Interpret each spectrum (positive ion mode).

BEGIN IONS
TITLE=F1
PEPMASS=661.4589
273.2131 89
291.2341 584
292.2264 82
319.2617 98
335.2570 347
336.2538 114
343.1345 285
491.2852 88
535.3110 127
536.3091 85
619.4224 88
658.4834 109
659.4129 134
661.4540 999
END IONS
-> Unassigned. tR 25.5 min.

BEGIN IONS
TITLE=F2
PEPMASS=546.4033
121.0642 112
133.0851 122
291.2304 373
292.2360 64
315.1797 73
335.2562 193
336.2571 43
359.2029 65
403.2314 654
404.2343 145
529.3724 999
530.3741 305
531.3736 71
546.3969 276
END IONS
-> Main product ions: 529.3724 C29H53O8+, 403.2314 C20H35O8+. C29H56NO8+; most likely C29H52O8 as [M+NH4]+. No structure assigned. tR 25.7 min.
Structure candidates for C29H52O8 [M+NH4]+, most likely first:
  CCCCCCC(C)(C)c1ccc(OCCOCCOCCOCCOCCOCCOCCO)cc1 0.08
  CCCCCCCCCc1ccc(OCCOCCOCCOCCOCCOCCOCCO)cc1 0.05
  something else 0.87

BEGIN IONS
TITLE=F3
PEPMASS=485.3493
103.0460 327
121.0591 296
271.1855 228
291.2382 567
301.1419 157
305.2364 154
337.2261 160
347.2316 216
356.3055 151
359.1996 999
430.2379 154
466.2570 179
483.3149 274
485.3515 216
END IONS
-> Ion formula probably C27H49O7+. Another ion of the same compound would help confirm this. Some main peaks are unassigned, so the spectrum may be mixed. tR 25.9 min.

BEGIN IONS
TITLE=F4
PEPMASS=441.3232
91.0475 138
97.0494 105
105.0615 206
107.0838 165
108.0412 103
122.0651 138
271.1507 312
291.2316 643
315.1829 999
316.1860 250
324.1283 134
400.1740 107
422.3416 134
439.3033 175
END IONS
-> Ion formula probably C25H45O6+. Another ion of the same compound would help confirm this. tR 26.0 min.

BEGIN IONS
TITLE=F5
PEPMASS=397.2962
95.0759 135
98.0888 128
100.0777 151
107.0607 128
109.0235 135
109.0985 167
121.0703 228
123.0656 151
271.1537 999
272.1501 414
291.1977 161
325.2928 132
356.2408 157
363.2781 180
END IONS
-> The ion is C23H41O5+. Another ion of the same compound would help confirm this. tR 26.0 min.

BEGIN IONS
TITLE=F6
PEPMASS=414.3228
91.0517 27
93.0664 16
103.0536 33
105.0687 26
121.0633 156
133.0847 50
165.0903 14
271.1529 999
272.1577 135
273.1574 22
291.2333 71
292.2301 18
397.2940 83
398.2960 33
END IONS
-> Fragments: 397.2940 C23H41O5+, 271.1529 C14H23O5+. Tentatively CCCCCCC(C)(C)c1ccc(OCCOCCOCCOCCO)cc1 or a related isomer (C23H40O5, [M+NH4]+). tR 26.0 min.
Structure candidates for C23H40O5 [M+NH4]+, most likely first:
  CCCCCCC(C)(C)c1ccc(OCCOCCOCCOCCO)cc1 0.41
  something else 0.59

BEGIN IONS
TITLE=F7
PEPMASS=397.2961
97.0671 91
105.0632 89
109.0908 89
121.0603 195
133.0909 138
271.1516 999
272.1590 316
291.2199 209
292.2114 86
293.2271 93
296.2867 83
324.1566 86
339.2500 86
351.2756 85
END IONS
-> Ion formula probably C23H41O5+. Another ion of the same compound would help confirm this. tR 26.1 min.

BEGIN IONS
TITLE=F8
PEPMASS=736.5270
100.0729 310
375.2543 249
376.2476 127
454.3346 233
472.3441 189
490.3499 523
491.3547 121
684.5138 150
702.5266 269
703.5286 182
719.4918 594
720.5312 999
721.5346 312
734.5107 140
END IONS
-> Formula candidates: C40H76NNaO7P+, score 0.13. tR 26.1 min.

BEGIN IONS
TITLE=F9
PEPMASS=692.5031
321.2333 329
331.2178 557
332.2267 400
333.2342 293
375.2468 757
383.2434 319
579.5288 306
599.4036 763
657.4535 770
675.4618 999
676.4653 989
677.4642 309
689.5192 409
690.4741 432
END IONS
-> Ion formula probably C36H70NO11+. This scan alone may not settle the call. tR 26.2 min.

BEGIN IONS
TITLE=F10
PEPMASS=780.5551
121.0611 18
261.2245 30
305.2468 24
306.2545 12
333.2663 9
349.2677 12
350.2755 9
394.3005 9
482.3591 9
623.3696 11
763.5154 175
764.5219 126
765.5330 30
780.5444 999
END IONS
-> Main product ions: 764.5219 C39H74NO13+, 623.3696 C30H55O13+, 333.2663 C18H37O5+, 305.2468 C20H33O2+. The ion is C40H78NO13+. tR 26.3 min.

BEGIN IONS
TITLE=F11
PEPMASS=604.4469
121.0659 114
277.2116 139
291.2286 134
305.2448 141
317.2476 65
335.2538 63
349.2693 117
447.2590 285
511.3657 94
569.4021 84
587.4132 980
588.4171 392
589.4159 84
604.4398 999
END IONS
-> Ion formula probably C32H62NO9+. tR 26.5 min.
Structure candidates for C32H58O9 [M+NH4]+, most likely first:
  CCCCCCCCCCc1ccc(OCCOCCOCCOCCOCCOCCOCCOCCO)cc1 (in silico) 0.16
  something else 0.84

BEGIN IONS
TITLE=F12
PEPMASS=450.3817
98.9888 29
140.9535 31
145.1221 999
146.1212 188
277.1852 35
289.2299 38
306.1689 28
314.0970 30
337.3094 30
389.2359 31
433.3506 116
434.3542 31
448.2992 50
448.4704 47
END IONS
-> Peaks explained: 433.3506 C24H49O6+, 145.1221 C8H17O2+. Ion formula probably C24H52NO6+. tR 26.9 min.

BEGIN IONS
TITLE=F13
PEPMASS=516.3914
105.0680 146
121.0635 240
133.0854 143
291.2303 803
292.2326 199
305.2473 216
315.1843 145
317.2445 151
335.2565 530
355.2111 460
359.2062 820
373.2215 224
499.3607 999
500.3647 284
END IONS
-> Peaks explained: 499.3607 C28H51O7+, 373.2215 C19H33O7+, 359.2062 C18H31O7+. C28H54NO7+; most likely C28H50O7 as [M+NH4]+. No structure assigned. tR 27.0 min.

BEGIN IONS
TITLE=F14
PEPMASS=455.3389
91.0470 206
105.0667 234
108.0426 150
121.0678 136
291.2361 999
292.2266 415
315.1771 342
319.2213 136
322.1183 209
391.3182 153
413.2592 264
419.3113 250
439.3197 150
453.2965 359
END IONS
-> Ion formula probably C26H47O6+. Another ion of the same compound would help confirm this. Some main peaks are unassigned, so the spectrum may be mixed. tR 27.1 min.

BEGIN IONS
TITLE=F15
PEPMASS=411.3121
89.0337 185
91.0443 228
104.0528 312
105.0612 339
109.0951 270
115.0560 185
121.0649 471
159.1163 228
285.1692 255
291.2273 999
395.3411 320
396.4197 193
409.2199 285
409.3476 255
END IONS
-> Main product ions: 285.1692 C15H25O5+, 159.1163 C12H15+, 121.0649 C8H9O+. Ion formula probably C24H43O5+. tR 27.2 min.

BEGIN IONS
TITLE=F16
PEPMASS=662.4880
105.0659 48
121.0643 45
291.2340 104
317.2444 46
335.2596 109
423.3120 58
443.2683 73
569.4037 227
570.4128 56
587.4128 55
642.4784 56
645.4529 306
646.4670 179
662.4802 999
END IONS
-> C35H68NO10+; most likely C35H64O10 as [M+NH4]+. No structure assigned. tR 27.3 min.

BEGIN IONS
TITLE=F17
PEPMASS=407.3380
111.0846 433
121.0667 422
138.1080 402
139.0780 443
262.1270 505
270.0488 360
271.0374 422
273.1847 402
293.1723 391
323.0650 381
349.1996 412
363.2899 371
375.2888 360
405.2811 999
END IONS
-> Ion formula probably C22H47O6+. Another ion of the same compound would help confirm this. Some main peaks are unassigned, so the spectrum may be mixed. tR 27.4 min.

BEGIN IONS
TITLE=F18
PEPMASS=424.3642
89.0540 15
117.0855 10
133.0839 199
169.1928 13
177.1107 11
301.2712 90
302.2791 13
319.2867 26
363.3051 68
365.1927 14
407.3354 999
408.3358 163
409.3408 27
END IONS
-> Losses from the precursor: NH3 to 407.3354. Tentatively Laureth-5, CCCCCCCCCCCCOCCOCCOCCOCCOCCO or a related isomer (C22H46O6, [M+NH4]+). Class: Organooxygen compounds. tR 27.4 min.
Structure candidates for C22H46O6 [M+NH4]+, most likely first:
  Laureth-5, CCCCCCCCCCCCOCCOCCOCCOCCOCCO 0.67
  CC(C)CCCCCCCCCOCCOCCOCCOCCOCCO 0.04
  CCCCCC(C)CCCCCOCCOCCOCCOCCOCCO 0.03
  CCCCCCC(C)CCCCOCCOCCOCCOCCOCCO 0.03
  something else 0.23

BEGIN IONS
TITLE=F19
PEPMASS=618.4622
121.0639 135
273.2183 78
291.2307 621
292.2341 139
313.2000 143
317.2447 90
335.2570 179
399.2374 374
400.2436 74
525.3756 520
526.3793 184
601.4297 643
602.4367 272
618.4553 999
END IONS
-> Main product ions: 601.4297 C33H61O9+, 335.2570 C21H35O3+, 313.2000 C17H29O5+, 291.2307 C19H31O2+. C33H64NO9+; most likely C33H60O9 as [M+NH4]+. No structure assigned. tR 27.8 min.

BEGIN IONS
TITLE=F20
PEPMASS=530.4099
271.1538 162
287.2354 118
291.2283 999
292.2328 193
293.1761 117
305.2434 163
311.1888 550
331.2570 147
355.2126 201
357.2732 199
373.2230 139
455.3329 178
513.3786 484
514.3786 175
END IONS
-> Fragments: 514.3786 C28H52NO7+, 513.3786 C29H53O7+, 373.2230 C19H33O7+, 271.1538 C14H23O5+. Ion formula probably C29H56NO7+. tR 27.8 min.

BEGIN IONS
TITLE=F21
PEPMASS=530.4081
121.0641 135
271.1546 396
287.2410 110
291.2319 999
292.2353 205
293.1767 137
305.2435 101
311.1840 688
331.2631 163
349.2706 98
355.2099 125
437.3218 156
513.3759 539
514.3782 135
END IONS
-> Assigned ions: 291.2319 C19H31O2+, 271.1546 C14H23O5+, 121.0641 C8H9O+. Ion formula probably C29H56NO7+. tR 28.1 min.

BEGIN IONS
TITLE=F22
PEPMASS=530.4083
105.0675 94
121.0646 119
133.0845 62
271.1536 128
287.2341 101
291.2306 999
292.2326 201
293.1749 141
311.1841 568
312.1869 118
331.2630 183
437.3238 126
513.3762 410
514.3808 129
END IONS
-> Assigned ions: 513.3762 C29H53O7+, 291.2306 C19H31O2+, 271.1536 C14H23O5+. Ion formula probably C29H56NO7+. tR 28.2 min.

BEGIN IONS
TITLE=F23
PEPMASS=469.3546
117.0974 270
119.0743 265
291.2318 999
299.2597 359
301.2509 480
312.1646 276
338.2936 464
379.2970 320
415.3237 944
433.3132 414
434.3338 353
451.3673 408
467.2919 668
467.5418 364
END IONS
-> Losses from the precursor: 3 H2O to 415.3237. Fragment formulas: 415.3237 C27H43O3+, 299.2597 C18H35O3+, 291.2318 C19H31O2+. Ion formula probably C27H49O6+. Some main peaks are unassigned, so the spectrum may be mixed. tR 28.4 min.

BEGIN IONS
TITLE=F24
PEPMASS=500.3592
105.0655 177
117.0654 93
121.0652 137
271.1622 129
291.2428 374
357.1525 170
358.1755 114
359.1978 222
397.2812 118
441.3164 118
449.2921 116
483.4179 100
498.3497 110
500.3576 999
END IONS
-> Low-mass fragments fit 117.0654 C4H9N2O2+, 105.0655 C3H9N2O2+. tR 28.5 min.

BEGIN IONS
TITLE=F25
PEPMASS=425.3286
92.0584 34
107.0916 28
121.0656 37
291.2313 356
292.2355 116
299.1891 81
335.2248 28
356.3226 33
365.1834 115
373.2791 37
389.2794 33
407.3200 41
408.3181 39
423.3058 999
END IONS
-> No annotation. tR 28.7 min.

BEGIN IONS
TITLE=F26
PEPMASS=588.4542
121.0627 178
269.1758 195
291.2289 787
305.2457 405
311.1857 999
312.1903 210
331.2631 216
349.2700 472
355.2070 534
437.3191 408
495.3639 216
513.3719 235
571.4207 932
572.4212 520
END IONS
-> Main product ions: 571.4207 C32H59O8+, 311.1857 C17H27O5+. Ion formula probably C32H62NO8+. tR 28.8 min.

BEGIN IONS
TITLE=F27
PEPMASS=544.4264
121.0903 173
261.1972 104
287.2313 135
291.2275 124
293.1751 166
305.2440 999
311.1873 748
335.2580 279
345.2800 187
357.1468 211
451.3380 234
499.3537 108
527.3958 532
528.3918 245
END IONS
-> Losses from the precursor: NH3 to 527.3958. Ion formula probably C30H58NO7+. This scan alone may not settle the call. Some main peaks are unassigned, so the spectrum may be mixed. tR 28.9 min.

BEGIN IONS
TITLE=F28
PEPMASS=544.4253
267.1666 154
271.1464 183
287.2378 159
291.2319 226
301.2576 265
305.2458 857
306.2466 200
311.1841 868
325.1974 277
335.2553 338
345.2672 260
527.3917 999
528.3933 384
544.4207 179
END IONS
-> Fragment formulas: 527.3917 C30H55O7+, 291.2319 C19H31O2+, 287.2378 C20H31O+. Ion formula probably C30H58NO7+. Some main peaks are unassigned, so the spectrum may be mixed. tR 29.0 min.

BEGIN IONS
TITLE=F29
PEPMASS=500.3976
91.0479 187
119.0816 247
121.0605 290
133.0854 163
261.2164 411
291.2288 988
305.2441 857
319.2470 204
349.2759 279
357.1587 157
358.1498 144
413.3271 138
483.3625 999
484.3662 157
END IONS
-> Low-mass fragments fit 119.0816 C4H11N2O2+. tR 29.2 min.

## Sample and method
Organism or sample type: Streptomyces
Instrument: GCT
Sample: material: bacterial culture isolated from marine sponge; setting: marine sponge-associated
Study: Streptomyces from around Sabang island
Keywords: Marine Bacteria, Streptomyces
Repository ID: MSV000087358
